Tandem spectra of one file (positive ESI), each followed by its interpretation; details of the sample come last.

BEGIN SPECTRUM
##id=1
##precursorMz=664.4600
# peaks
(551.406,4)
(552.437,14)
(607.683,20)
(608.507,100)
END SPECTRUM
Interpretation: Ion formula probably C42H64O4P+. What was isolated is the M+1 isotope of that ion. Eluted at 22.6 min.

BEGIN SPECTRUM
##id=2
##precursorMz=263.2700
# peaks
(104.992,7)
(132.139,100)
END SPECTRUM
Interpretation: Ion formula probably C14H35N2O2+. Confidence 0.74. Eluted at 22.6 min.
Peak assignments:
- 132.139 = C7H18NO+

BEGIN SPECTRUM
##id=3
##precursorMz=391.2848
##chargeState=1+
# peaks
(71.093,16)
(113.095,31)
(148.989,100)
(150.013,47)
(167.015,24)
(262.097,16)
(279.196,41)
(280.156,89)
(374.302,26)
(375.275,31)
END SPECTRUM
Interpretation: Ion formula probably C24H39O4+. Much of the strong signal is not assigned to this ion. Eluted at 22.7 min.

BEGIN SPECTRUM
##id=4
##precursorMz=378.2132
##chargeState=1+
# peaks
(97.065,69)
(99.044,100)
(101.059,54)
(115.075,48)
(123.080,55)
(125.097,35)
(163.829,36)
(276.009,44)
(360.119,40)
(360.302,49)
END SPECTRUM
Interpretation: Ion formula probably C17H32NO8+. This scan alone may not settle the call. Confidence 0.79. Eluted at 22.7 min.
Peak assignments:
- 97.065 = C6H9O+
- 99.044 = C5H7O2+
- 101.059 = C5H9O2+
- 115.075 = C6H11O2+
- 123.080 = C8H11O+
- 125.097 = C8H13O+

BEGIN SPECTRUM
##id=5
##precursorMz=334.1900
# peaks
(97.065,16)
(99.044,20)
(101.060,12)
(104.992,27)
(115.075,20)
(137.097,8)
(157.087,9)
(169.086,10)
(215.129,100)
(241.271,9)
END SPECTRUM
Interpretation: Small ions: 169.086 C9H13O3+, 157.087 C8H13O3+, 137.097 C9H13O+, 101.060 C5H9O2+, 99.044 C5H7O2+, 97.065 C6H9O+. Eluted at 22.7 min.

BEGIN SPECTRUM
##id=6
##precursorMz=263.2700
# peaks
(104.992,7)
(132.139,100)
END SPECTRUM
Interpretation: Ion formula probably C14H35N2O2+. Confidence 0.74. Eluted at 22.8 min.
Peak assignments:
- 132.139 = C7H18NO+

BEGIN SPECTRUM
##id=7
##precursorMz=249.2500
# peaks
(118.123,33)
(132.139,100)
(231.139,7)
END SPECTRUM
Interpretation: No annotation. Eluted at 22.9 min.

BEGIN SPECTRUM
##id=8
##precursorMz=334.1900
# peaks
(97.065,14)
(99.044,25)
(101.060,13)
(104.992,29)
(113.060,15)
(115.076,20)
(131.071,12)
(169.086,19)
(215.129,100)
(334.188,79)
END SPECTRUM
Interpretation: Small ions: 131.071 C6H11O3+, 115.076 C6H11O2+, 113.060 C6H9O2+, 101.060 C5H9O2+, 99.044 C5H7O2+, 97.065 C6H9O+. Eluted at 22.9 min.

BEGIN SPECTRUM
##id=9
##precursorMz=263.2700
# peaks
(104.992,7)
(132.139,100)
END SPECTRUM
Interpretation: Ion formula probably C14H35N2O2+. Confidence 0.74. Eluted at 22.9 min.
Peak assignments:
- 132.139 = C7H18NO+

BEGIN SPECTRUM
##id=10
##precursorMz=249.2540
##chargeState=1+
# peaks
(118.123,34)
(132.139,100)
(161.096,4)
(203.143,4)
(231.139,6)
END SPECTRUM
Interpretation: Small ions: 132.139 C7H18NO+, 118.123 C6H16NO+. Eluted at 23.0 min.

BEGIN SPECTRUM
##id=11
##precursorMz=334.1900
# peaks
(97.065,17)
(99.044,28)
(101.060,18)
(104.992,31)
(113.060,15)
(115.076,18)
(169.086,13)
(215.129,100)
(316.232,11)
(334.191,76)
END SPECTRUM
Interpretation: Small ions: 115.076 C6H11O2+, 113.060 C6H9O2+, 101.060 C5H9O2+, 99.044 C5H7O2+, 97.065 C6H9O+. Eluted at 23.0 min.

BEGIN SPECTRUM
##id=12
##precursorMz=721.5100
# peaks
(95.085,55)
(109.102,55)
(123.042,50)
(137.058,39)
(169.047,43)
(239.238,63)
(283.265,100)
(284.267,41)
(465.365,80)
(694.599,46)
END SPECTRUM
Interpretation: Small ions: 109.102 C8H13+, 95.085 C7H11+. Eluted at 23.0 min.

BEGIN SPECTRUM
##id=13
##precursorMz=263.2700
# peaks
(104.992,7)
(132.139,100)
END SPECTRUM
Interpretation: Ion formula probably C14H35N2O2+. Confidence 0.74. Eluted at 23.1 min.
Peak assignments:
- 132.139 = C7H18NO+

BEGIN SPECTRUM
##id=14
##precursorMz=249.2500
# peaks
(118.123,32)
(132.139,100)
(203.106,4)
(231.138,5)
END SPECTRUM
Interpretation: Not annotated. Eluted at 23.1 min.

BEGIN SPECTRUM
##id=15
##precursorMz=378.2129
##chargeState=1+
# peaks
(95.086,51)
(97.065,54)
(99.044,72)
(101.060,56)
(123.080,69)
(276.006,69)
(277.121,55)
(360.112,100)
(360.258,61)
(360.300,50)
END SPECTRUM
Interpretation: Ion formula probably C17H32NO8+. This spectrum alone may not be enough to confirm it. Eluted at 23.2 min.

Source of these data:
MS platform: LTQ Velos ETD
Sample: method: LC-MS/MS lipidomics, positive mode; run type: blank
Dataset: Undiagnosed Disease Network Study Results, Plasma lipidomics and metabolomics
